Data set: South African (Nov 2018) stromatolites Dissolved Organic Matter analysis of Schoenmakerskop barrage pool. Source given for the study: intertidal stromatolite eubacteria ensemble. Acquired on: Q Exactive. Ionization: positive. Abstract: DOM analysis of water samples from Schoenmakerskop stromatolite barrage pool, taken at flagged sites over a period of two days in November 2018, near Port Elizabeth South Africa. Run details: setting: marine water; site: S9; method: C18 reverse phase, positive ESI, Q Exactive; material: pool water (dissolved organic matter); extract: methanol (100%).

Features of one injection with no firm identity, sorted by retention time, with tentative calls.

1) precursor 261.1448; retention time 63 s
intense (> 25 %): 86.0965 [C5H12N+ (loss of C6H9NO5)] 148.0604 [C5H10NO4+ (loss of C6H11NO)] | moderate (5–25 %): 130.0499 [C5H8NO3+ (loss of C6H13NO2)] 140.0704 [C7H10NO2+ (loss of C4H11NO3)] 162.0762 [C6H12NO4+ (loss of C5H9NO)] 172.0426 244.0633 | faint (≤ 5 %): 84.0446 [C4H6NO+ (loss of C7H15NO4)] 84.0809 [C5H10N+ (loss of C6H11NO5)]
Annotation: Tentatively Isoleucylglutamate, CCC(C)C(N)C(=O)NC(CCC(=O)O)C(=O)O or a related isomer (C11H20N2O5, [M+H]+). Likely class: Carboxylic acids and derivatives.

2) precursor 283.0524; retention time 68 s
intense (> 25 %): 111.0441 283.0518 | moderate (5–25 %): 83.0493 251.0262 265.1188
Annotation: Formula candidates: C17H12ClO2+ (48% of fragment height). If C17H12ClO2+: peaks explained: 251.0262 C16H8ClO+, 111.0441 C6H7O2+, 83.0493 C5H7O+. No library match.

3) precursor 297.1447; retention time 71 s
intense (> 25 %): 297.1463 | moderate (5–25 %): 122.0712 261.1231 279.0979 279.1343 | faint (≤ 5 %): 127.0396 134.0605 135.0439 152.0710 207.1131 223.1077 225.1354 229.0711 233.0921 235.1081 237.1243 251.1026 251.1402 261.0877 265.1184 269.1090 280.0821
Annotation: Best ion formula, uncertain: C15H17N6O+. This scan alone may not settle the call.

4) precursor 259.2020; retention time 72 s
intense (> 25 %): 259.2016 [C13H27N2O3+ (precursor)] | moderate (5–25 %): 84.0810 [C5H10N+ (loss of C8H17NO3)] 86.0965 [C5H12N+ (loss of C8H15NO3)] 112.0757 [C6H10NO+ (loss of C7H17NO2)] 130.0863 [C6H12NO2+ (loss of C7H15NO)] 241.1177 | faint (≤ 5 %): 84.0445 [C4H6NO+ (loss of C9H21NO2)] 88.0756 [C4H10NO+ (loss of C9H17NO2)] 98.0600 [C5H8NO+ (loss of C8H19NO2)] 100.0756 [C5H10NO+ (loss of C8H17NO2)] 102.0547 [C4H8NO2+ (loss of C9H19NO)] 114.0550 [C5H8NO2+ (loss of C8H19NO)] 116.0705 [C5H10NO2+ (loss of C8H17NO)] 128.0706 [C6H10NO2+ (loss of C7H17NO)] 130.0497 [C5H8NO3+ (loss of C8H19N)] 144.0653 [C6H10NO3+ (loss of C7H17N)] 154.1227 [C9H16NO+ (loss of C4H11NO2)] 182.1173 [C10H16NO2+ (loss of C3H11NO)] 189.1599 [C9H21N2O2+ (loss of C4H6O)] 199.1076 200.1283 [C10H18NO3+ (loss of C3H9N)] 227.1022
Annotation: Best ion formula, uncertain: C13H27N2O3+. Likely class: Carboxylic acids and derivatives.

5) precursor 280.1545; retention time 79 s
intense (> 25 %): 280.1550 [C15H22NO4+ (precursor)] | faint (≤ 5 %): 88.1122 [C5H14N+ (loss of C10H8O4)] 115.0867 120.0808 [C8H10N+ (loss of C7H12O4)] 138.0549 [C7H8NO2+ (loss of C8H14O2)] 152.0705 [C8H10NO2+ (loss of C7H12O2)] 173.0450 176.1067 [C11H14NO+ (loss of C4H8O3)] 194.1178 [C11H16NO2+ (loss of C4H6O2)] 216.1015 [C13H14NO2+ (loss of C2H8O2)] 216.1383 [C14H18NO+ (loss of CH2O2 + H2O)] 218.1183 [C13H16NO2+ (loss of C2H6O2)] 220.0977 [C12H14NO3+ (loss of C3H8O)] 220.1335 [C13H18NO2+ (loss of C2H4O2)] 230.1026 234.1494 [C14H20NO2+ (loss of CH2O2)] 248.1134 257.0609 262.1053 262.1446 [C15H20NO3+ (loss of H2O)] 263.1007 263.1403
Annotation: The ion is C15H22NO4+.

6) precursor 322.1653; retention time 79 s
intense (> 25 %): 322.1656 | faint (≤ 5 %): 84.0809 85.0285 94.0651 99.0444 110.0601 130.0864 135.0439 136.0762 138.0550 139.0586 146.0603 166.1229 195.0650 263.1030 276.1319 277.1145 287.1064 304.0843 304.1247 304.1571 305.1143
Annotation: By mass alone: 166.1229 C10H16NO+, 138.0550 C7H8NO2+, 136.0762 C8H10NO+, 130.0864 C6H12NO2+, 110.0601 C6H8NO+, 99.0444 C5H7O2+, 94.0651 C6H8N+, 85.0285 C4H5O2+, 84.0809 C5H10N+. Formula: undetermined. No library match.

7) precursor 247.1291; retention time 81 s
intense (> 25 %): 84.0445 [C4H6NO+ (loss of C6H13NO4)] 118.0862 [C5H12NO2+ (loss of C5H7NO3)] 184.0967 [C9H14NO3+ (loss of CH5NO2)] | moderate (5–25 %): 102.0548 [C4H8NO2+ (loss of C6H11NO3)] 130.0500 [C5H8NO3+ (loss of C5H11NO2)] 156.1018 [C8H14NO2+ (loss of C2H5NO3)] 229.0638 229.1004 229.1361 230.1016 [C10H16NO5+ (loss of NH3)] | faint (≤ 5 %): 148.0606 [C5H10NO4+ (loss of C5H9NO)] 170.0811 [C8H12NO3+ (loss of C2H7NO2)] 201.1388 203.0813
Annotation: Tentatively gamma-glutamylvaline, CC(C)C(NC(=O)CCC(N)C(=O)O)C(=O)O (C10H18N2O5, [M+H]+).
Possible structures for C10H18N2O5 [M+H]+ (probability): 0.69 gamma-glutamylvaline, CC(C)C(NC(=O)CCC(N)C(=O)O)C(=O)O | 0.08 2-amino-5-[[(1S)-1-carboxybutyl]amino]-5-oxopentanoic acid, CCCC(NC(=O)CCC(N)C(=O)O)C(=O)O | 0.23 other

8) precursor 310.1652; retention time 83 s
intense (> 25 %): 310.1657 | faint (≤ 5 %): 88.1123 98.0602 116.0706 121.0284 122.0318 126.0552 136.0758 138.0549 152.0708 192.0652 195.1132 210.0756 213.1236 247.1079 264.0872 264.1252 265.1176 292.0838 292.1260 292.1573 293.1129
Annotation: Best ion formula, uncertain: C16H24NO5+. This ion alone may not settle the call.

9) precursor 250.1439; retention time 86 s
intense (> 25 %): 250.1439 [C14H20NO3+ (precursor)] | faint (≤ 5 %): 98.0599 [C5H8NO+ (loss of C9H12O2)] 102.0548 [C4H8NO2+ (loss of C10H12O)] 109.0647 [C7H9O+ (loss of C7H11NO2)] 111.0441 [C6H7O2+ (loss of C8H13NO)] 126.0550 [C6H8NO2+ (loss of C8H12O)] 138.0549 [C7H8NO2+ (loss of C7H12O)] 140.0704 [C7H10NO2+ (loss of C7H10O)] 144.0652 [C6H10NO3+ (loss of C8H10)] 145.0647 [C10H9O+ (loss of C4H11NO2)] 158.0812 [C7H12NO3+ (loss of C7H8)] 168.0656 [C8H10NO3+ (loss of C6H10)] 176.1065 [C11H14NO+ (loss of C3H6O2)] 190.0864 [C11H12NO2+ (loss of C3H8O)] 190.1229 [C12H16NO+ (loss of C2H4O2)] 204.1019 [C12H14NO2+ (loss of C2H6O)] 204.1382 [C13H18NO+ (loss of CH2O2)] 206.1162 215.0912 218.1024 232.0961 232.1336 [C14H18NO2+ (loss of H2O)]
Annotation: The ion is C14H20NO3+.

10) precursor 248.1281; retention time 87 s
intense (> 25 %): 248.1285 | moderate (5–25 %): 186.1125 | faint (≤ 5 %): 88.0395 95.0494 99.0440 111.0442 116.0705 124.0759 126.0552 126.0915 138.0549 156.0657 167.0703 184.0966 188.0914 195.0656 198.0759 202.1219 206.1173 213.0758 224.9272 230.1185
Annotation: The ion is C14H18NO3+.

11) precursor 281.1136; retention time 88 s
intense (> 25 %): 120.0808 [C8H10N+ (loss of C5H7NO5)] 134.0964 [C9H12N+ (loss of C4H5NO5)] 263.1031 [C13H15N2O4+ (loss of H2O)] 263.1392 281.1149 [C13H17N2O5+ (precursor)] | moderate (5–25 %): 194.1151 219.1127 [C12H15N2O2+ (loss of CH2O3)] 235.1086 [C12H15N2O3+ (loss of CH2O2)] 237.1225 [C12H17N2O3+ (loss of CO2)] 245.0930 245.1286 | faint (≤ 5 %): 123.0793 217.0972 [C12H13N2O2+ (loss of CH2O2 + H2O)] 236.0924 [C12H14NO4+ (loss of CH3NO)] 264.0868 [C13H14NO5+ (loss of NH3)]
Annotation: Ion C13H17N2O5+, likely [M+H]+ of C13H16N2O5; structure open.

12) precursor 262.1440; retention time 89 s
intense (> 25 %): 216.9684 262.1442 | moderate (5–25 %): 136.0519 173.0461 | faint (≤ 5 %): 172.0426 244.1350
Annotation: The ion is C15H20NO3+. This scan alone may not settle the call.

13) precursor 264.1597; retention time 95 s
intense (> 25 %): 264.1596 [C15H22NO3+ (precursor)] | moderate (5–25 %): 246.1115 | faint (≤ 5 %): 112.0757 [C6H10NO+ (loss of C9H12O2)] 126.0549 [C6H8NO2+ (loss of C9H14O)] 138.0552 [C7H8NO2+ (loss of C8H14O)] 144.0652 [C6H10NO3+ (loss of C9H12)] 160.1117 [C11H14N+ (loss of C4H8O3)] 178.0862 [C10H12NO2+ (loss of C5H10O)] 190.0861 [C11H12NO2+ (loss of C4H10O)] 200.1070 [C13H14NO+ (loss of C2H8O2)] 202.1219 [C13H16NO+ (loss of C2H6O2)] 204.1013 [C12H14NO2+ (loss of C3H8O)] 214.1070 218.1173 [C13H16NO2+ (loss of C2H6O)] 218.9738 219.1136 220.1320 228.1023 232.0975 232.1175 246.1489 [C15H20NO2+ (loss of H2O)] 247.1062
Annotation: The ion is C15H22NO3+.

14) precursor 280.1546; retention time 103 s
intense (> 25 %): 280.1551 [C15H22NO4+ (precursor)] | faint (≤ 5 %): 120.0808 [C8H10N+ (loss of C7H12O4)] 134.0963 [C9H12N+ (loss of C6H10O4)] 150.0775 164.0708 [C9H10NO2+ (loss of C6H12O2)] 178.0860 [C10H12NO2+ (loss of C5H10O2)] 182.1176 [C10H16NO2+ (loss of C5H6O2)] 192.1015 [C11H14NO2+ (loss of C4H8O2)] 194.1173 [C11H16NO2+ (loss of C4H6O2)] 216.1384 [C14H18NO+ (loss of CH2O2 + H2O)] 218.1547 [C14H20NO+ (loss of CH2O3)] 220.0972 [C12H14NO3+ (loss of C3H8O)] 220.1329 [C13H18NO2+ (loss of C2H4O2)] 234.1133 [C13H16NO3+ (loss of C2H6O)] 234.1481 [C14H20NO2+ (loss of CH2O2)] 235.1079 236.1648 [C14H22NO2+ (loss of CO2)] 244.1332 [C15H18NO2+ (loss of 2 H2O)] 262.0706 262.1038 262.1454 263.1026
Annotation: The ion is C15H22NO4+.

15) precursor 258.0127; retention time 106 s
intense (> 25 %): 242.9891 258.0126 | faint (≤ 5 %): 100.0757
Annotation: Formula candidates: C10H13BrNO2+ (49% of fragment height). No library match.

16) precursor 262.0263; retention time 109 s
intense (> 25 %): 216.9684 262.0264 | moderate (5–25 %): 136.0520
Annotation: Neutral losses: C2H7N to 216.9684. Formula candidates: C13H9ClNO3+ (58% of fragment height). The first would be C13H8ClNO3 as [M+H]+. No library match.

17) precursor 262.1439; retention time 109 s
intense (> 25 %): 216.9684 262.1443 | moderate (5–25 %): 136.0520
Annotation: Best ion formula, uncertain: C15H20NO3+. This scan alone may not settle the call.

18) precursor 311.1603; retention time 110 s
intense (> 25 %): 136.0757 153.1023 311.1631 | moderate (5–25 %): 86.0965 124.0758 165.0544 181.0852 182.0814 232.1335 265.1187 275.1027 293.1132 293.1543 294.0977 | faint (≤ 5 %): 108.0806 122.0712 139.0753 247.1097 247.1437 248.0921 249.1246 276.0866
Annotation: Neutral losses: C2H6O to 265.1187. By mass alone: 153.1023 C8H13N2O+, 136.0757 C8H10NO+, 124.0758 C7H10NO+, 122.0712 C6H8N3+, 108.0806 C7H10N+, 86.0965 C5H12N+. Formula: undetermined. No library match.

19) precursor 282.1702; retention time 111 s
intense (> 25 %): 282.1703 [C15H24NO4+ (precursor)] | faint (≤ 5 %): 126.0547 [C6H8NO2+ (loss of C9H16O2)] 149.0967 [C10H13O+ (loss of C5H11NO3)] 151.0756 [C9H11O2+ (loss of C6H13NO2)] 170.0808 [C8H12NO3+ (loss of C7H12O)] 176.1067 [C11H14NO+ (loss of C4H10O3)] 178.0861 [C10H12NO2+ (loss of C5H12O2)] 182.1174 [C10H16NO2+ (loss of C5H8O2)] 194.1170 [C11H16NO2+ (loss of C4H8O2)] 218.0821 218.1168 [C13H16NO2+ (loss of C2H8O2)] 222.1484 [C13H20NO2+ (loss of C2H4O2)] 224.0923 [C11H14NO4+ (loss of C4H10)] 236.1276 [C13H18NO3+ (loss of C2H6O)] 237.1231 246.0765 246.1321 264.0872 264.1232 264.1460 264.1606 265.1184
Annotation: Ion C15H24NO4+, likely [M+H]+ of C15H23NO4; structure open.

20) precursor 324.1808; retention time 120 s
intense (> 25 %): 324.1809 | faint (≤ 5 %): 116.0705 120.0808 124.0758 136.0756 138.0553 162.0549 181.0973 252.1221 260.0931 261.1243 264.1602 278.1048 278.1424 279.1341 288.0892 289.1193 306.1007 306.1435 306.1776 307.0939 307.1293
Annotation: Best ion formula, uncertain: C17H26NO5+. This scan alone may not settle the call.

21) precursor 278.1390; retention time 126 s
intense (> 25 %): 278.1396 [C15H20NO4+ (precursor)] | faint (≤ 5 %): 116.0704 [C5H10NO2+ (loss of C10H10O2)] 126.0552 [C6H8NO2+ (loss of C9H12O2)] 163.0867 168.1384 176.1439 [C12H18N+ (loss of C3H2O4)] 178.0861 [C10H12NO2+ (loss of C5H8O2)] 186.1491 190.0860 [C11H12NO2+ (loss of C4H8O2)] 190.1223 [C12H16NO+ (loss of C3H4O3)] 214.1232 [C14H16NO+ (loss of CH2O2 + H2O)] 216.1381 [C14H18NO+ (loss of CH2O3)] 218.1185 [C13H16NO2+ (loss of C2H4O2)] 232.0962 [C13H14NO3+ (loss of C2H6O)] 232.1348 234.1466 243.0880 246.1131 [C14H16NO3+ (loss of CH4O)] 260.0931 260.1281 [C15H18NO3+ (loss of H2O)] 260.1654 261.1254
Annotation: Ion C15H20NO4+, likely [M+H]+ of C15H19NO4; structure open.

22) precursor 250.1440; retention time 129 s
intense (> 25 %): 250.1442 [C14H20NO3+ (precursor)] | moderate (5–25 %): 232.0970 | faint (≤ 5 %): 146.0961 [C10H12N+ (loss of C4H8O3)] 155.0704 [C8H11O3+ (loss of C6H9N)] 162.0913 [C10H12NO+ (loss of C4H8O2)] 176.1070 [C11H14NO+ (loss of C3H6O2)] 186.0913 [C12H12NO+ (loss of C2H8O2)] 186.1277 [C13H16N+ (loss of CH2O2 + H2O)] 188.1068 [C12H14NO+ (loss of C2H6O2)] 188.1435 [C13H18N+ (loss of CH2O3)] 190.0853 [C11H12NO2+ (loss of C3H8O)] 190.1227 [C12H16NO+ (loss of C2H4O2)] 197.0809 204.0297 204.1022 [C12H14NO2+ (loss of C2H6O)] 204.1379 [C13H18NO+ (loss of CH2O2)] 205.0612 205.0961 206.1174 [C12H16NO2+ (loss of C2H4O)] 215.0917 222.1121 [C12H16NO3+ (loss of C2H4)] 232.1323 [C14H18NO2+ (loss of H2O)]
Annotation: The ion is C14H20NO3+.
